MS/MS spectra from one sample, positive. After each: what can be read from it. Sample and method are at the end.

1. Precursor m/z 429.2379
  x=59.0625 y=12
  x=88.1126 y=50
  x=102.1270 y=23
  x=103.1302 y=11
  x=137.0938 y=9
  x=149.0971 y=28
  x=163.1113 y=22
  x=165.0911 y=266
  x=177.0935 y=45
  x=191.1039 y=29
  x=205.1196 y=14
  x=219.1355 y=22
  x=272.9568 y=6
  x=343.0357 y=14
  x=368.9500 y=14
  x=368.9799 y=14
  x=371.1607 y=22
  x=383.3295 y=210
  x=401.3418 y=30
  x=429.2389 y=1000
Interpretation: Fragments with one fitting formula: 149.0971 C10H13O+, 102.1270 C6H16N+, 88.1126 C5H14N+. Elutes at 982 s.

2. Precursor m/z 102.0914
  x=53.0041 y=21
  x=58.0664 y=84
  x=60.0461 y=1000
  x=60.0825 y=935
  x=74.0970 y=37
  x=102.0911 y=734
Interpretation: Best ion formula, uncertain: C5H12NO+. Elutes at 952 s.

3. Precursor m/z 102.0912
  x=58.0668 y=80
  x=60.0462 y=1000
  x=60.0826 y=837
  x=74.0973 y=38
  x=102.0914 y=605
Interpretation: Best ion formula, uncertain: C5H12NO+. Elutes at 1022 s.

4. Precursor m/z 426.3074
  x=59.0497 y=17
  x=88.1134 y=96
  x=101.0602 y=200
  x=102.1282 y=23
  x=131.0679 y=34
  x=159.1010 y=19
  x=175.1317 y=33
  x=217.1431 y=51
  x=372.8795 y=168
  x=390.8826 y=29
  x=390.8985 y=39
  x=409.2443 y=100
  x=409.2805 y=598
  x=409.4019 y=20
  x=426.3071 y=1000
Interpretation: Candidate ion formulas, none certain: C20H44NO8+ 0.70. If C20H44NO8+: fragments: 409.2805 C20H41O8+, 217.1431 C11H21O4+, 101.0602 C5H9O2+. Precursor loses NH3 to 409.2805. Elutes at 1056 s.

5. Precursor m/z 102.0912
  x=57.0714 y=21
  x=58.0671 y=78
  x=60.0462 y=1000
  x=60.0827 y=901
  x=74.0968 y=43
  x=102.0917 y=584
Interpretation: Best ion formula, uncertain: C5H12NO+. Elutes at 815 s.

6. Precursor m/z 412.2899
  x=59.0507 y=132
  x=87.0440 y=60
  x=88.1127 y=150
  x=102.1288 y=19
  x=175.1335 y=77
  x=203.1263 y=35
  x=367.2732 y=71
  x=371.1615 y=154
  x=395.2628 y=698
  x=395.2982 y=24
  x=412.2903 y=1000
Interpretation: Best ion formula, uncertain: C19H42NO8+. (p = 0.55). Elutes at 767 s.
Peak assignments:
412.2903: C19H42NO8+ precursor
395.2628: C19H39O8+ (NH3 lost)
175.1335: C9H19O3+
87.0440: C4H7O2+

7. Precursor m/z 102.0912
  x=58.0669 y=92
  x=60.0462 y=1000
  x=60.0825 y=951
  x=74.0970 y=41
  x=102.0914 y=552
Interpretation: Best ion formula, uncertain: C5H12NO+. Elutes at 1043 s.

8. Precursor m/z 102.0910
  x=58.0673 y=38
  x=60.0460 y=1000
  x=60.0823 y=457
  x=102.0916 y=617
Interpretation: Best ion formula, uncertain: C5H12NO+. Elutes at 1075 s.

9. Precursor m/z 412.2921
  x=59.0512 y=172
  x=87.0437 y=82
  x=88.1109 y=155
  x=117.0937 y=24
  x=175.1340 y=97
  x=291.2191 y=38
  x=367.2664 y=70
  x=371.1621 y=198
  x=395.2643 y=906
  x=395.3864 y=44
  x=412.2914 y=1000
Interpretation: Precursor loses NH3 to 395.2643. Fragments with one fitting formula: 87.0437 C4H7O2+. Elutes at 857 s.

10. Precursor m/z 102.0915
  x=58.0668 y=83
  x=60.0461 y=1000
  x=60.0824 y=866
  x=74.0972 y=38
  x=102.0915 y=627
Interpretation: Best ion formula, uncertain: C5H12NO+. Elutes at 724 s.

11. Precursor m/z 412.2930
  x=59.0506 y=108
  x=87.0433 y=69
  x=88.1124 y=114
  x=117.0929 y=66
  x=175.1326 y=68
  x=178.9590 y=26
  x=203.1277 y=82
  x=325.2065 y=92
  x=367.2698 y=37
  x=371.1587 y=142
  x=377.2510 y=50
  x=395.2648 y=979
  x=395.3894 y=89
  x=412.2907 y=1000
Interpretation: Best ion formula, uncertain: C19H42NO8+. (p = 0.55). Elutes at 1003 s.
Peak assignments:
412.2907: C19H42NO8+ precursor
395.2648: C19H39O8+ (NH3 lost)
377.2510: C19H37O7+ (H2O + NH3 lost)
203.1277: C10H19O4+
175.1326: C9H19O3+
87.0433: C4H7O2+
Chance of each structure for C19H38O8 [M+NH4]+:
CC(O)COC(C)COC(C)COC(C)COC(C)COC(C)COC=O (in silico) 0.12
none of these 0.88

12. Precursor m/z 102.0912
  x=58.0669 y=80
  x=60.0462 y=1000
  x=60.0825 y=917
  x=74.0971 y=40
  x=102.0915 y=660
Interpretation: Best ion formula, uncertain: C5H12NO+. Elutes at 889 s.

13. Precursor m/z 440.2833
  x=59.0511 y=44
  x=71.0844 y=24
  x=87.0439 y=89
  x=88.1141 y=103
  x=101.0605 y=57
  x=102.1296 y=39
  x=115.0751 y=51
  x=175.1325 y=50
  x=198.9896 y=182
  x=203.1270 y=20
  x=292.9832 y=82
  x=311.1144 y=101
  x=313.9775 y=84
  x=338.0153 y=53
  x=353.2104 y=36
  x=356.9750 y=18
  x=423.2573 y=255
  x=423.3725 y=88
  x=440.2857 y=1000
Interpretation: Precursor loses NH3 to 423.2573. Fragments with one fitting formula: 101.0605 C5H9O2+, 87.0439 C4H7O2+, 71.0844 C5H11+. Elutes at 1061 s.

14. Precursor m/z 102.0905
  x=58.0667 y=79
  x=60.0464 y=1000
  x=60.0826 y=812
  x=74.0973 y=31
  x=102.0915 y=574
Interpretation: Best ion formula, uncertain: C5H12NO+. Elutes at 779 s.

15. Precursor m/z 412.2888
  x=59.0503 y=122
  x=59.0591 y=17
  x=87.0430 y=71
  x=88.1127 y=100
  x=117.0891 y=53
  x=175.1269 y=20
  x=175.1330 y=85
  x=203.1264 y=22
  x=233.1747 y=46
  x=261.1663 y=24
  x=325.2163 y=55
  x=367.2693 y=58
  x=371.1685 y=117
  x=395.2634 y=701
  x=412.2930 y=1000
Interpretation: Best ion formula, uncertain: C19H42NO8+. (p = 0.55). Elutes at 743 s.
Peak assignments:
412.2930: C19H42NO8+ precursor
395.2634: C19H39O8+ (NH3 lost)
367.2693: C18H39O7+ (CH3NO lost)
233.1747: C12H25O4+
175.1330: C9H19O3+
87.0430: C4H7O2+
59.0503: C3H7O+
Chance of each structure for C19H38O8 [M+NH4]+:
CC(O)COC(C)COC(C)COC(C)COC(C)COC(C)COC=O (in silico) 0.12
none of these 0.88

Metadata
Sample origin: Mus musculus
Time: 10 months
Material: plasma
Treatment: maternal Western diet plus BPA
Dataset: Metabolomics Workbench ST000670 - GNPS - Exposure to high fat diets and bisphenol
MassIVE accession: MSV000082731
